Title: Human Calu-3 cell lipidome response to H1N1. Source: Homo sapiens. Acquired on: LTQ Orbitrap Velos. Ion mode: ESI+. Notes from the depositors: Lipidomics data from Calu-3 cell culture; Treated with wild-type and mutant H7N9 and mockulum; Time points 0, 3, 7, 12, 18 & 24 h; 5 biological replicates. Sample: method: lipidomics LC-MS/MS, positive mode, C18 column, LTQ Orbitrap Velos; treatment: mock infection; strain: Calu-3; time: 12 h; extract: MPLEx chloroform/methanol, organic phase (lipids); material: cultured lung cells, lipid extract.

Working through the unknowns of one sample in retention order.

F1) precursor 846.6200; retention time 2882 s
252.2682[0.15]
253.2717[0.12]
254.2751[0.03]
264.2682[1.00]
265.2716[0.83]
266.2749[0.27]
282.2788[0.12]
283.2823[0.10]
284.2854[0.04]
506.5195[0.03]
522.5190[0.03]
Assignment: Tentative composition C46H86NO12+. The selected precursor is its M+2 isotope peak.

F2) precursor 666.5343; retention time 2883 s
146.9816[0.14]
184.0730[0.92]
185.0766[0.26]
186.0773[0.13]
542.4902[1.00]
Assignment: Tentative composition C36H75NO7P+. The selected precursor is its M+2 isotope peak.

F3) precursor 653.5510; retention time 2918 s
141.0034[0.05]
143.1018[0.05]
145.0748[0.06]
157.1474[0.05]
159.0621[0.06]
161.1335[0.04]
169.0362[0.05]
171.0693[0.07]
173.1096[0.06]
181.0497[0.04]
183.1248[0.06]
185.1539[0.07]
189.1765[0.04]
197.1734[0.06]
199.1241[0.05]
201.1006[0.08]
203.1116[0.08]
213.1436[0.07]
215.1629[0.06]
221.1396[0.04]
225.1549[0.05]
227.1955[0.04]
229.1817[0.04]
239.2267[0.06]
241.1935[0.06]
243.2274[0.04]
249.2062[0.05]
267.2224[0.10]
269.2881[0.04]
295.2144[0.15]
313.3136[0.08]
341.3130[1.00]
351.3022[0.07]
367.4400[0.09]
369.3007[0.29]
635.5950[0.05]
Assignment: The ion is C43H73O4+. A better scan would help confirm this. Some main peaks are unassigned, so the spectrum may be mixed.

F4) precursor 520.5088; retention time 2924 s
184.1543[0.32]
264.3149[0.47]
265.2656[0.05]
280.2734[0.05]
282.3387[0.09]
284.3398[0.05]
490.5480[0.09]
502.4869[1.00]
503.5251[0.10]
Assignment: The ion is C34H66NO2+. A better scan would help confirm this. Some main peaks are unassigned, so the spectrum may be mixed.

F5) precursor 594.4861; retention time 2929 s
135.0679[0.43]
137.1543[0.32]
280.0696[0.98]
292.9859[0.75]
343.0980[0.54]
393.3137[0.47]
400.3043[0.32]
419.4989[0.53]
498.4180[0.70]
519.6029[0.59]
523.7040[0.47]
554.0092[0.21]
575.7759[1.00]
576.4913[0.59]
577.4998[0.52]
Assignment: The ion is C32H69NO6P+. A better scan would help confirm this.

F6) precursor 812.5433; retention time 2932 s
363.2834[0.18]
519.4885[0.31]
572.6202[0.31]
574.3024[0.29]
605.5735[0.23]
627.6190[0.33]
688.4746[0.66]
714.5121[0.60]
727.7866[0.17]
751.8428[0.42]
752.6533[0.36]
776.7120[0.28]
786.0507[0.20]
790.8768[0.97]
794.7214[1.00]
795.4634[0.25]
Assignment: Tentative composition C44H79NO10P+.

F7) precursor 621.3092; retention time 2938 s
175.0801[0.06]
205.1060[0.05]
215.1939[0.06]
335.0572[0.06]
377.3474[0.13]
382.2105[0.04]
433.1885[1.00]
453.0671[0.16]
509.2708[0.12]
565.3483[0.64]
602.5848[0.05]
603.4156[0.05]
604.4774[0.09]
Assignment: Tentative composition C33H51O7P2+. A better scan would help confirm this.
Peak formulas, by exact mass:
  433.1885 C20H35O6P2+

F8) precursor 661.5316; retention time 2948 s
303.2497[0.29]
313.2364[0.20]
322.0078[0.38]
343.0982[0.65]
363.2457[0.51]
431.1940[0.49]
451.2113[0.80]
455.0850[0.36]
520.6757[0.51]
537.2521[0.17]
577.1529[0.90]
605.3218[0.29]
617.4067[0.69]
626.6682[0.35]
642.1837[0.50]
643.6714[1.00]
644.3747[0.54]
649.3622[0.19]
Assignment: The ion is C36H74N2O6P+. A better scan would help confirm this.

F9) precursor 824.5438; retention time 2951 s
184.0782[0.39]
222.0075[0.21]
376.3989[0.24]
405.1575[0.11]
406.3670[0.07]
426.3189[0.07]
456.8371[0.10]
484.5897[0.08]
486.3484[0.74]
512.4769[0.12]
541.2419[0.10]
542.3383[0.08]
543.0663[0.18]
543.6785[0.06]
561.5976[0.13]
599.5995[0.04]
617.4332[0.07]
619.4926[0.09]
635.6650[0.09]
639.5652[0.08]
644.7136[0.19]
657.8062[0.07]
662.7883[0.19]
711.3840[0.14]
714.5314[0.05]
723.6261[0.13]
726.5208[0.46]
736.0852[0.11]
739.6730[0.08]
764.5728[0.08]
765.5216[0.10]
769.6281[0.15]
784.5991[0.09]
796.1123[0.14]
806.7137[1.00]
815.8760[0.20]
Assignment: Tentative composition C45H79NO10P+.

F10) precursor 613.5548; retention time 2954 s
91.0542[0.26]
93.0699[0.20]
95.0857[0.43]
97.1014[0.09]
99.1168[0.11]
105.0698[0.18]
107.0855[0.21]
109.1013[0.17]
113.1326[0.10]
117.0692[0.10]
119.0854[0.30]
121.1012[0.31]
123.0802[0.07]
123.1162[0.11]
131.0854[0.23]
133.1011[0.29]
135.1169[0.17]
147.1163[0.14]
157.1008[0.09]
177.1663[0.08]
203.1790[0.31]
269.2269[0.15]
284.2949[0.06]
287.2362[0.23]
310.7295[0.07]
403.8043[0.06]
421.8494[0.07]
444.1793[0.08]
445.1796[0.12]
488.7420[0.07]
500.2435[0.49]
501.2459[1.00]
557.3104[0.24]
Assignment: Tentative composition C41H73O3+.
Peak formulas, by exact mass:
  287.2362 C20H31O+
  269.2269 C20H29+
  203.1790 C15H23+
  157.1008 C12H13+
  147.1163 C11H15+
  135.1169 C10H15+
  133.1011 C10H13+
  131.0854 C10H11+
  123.1162 C9H15+
  123.0802 C8H11O+
  121.1012 C9H13+
  119.0854 C9H11+
  117.0692 C9H9+
  113.1326 C8H17+
  109.1013 C8H13+
  107.0855 C8H11+
  105.0698 C8H9+
  99.1168 C7H15+
  97.1014 C7H13+
  95.0857 C7H11+
  93.0699 C7H9+
  91.0542 C7H7+
Structure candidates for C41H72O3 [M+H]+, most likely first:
  0.09 CCCCCC=CCC=CCC=CCC=CCCCC(=O)OC(=O)CCCCCCCCCCCCCCCCCCCC (in silico)
  0.03 CCCCCC=CCC=CCC=CCC=CCCCC(=O)OCC(=O)CCCCCCCCCCCCCCCCCCC (in silico)
  0.03 CCCCCC=CCC=CCC=CCC=CCCCC(=O)OCCCCCCCCCCCCCCCCCCCCC=O (in silico)
  0.85 something else

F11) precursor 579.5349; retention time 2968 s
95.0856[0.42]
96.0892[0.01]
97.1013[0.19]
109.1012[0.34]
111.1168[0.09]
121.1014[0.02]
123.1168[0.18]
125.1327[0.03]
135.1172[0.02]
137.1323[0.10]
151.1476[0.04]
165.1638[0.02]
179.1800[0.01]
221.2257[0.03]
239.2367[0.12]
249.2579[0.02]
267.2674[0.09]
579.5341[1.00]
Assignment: Tentative composition C37H71O4+.
Peak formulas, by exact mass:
  579.5341 precursor
  267.2674 C18H35O+
  249.2579 C18H33+
  239.2367 C16H31O+
  221.2257 C16H29+
  165.1638 C12H21+
  151.1476 C11H19+
  137.1323 C10H17+
  125.1327 C9H17+
  123.1168 C9H15+
  111.1168 C8H15+
  109.1012 C8H13+
  97.1013 C7H13+
  95.0856 C7H11+

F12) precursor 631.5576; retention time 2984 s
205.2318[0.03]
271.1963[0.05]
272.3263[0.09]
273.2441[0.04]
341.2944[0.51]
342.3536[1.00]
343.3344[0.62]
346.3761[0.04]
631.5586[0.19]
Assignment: Tentative composition C41H73O4+. The selected precursor is its M+2 isotope peak.

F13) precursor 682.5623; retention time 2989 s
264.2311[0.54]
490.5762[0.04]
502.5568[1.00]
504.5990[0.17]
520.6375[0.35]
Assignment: Likely inorganic or metal-containing ion.

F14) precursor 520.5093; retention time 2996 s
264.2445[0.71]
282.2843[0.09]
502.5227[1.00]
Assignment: The ion is C34H66NO2+. A better scan would help confirm this.

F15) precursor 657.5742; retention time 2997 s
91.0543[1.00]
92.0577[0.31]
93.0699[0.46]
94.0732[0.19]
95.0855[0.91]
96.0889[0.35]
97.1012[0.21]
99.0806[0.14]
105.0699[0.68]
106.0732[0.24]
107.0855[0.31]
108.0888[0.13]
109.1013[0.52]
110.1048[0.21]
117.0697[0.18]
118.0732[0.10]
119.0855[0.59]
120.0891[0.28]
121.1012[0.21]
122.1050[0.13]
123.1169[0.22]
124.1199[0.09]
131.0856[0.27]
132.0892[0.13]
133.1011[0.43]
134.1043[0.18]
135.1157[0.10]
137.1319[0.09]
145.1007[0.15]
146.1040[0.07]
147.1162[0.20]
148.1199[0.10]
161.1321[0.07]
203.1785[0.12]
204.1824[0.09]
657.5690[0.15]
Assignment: Tentative composition C43H75O4+.
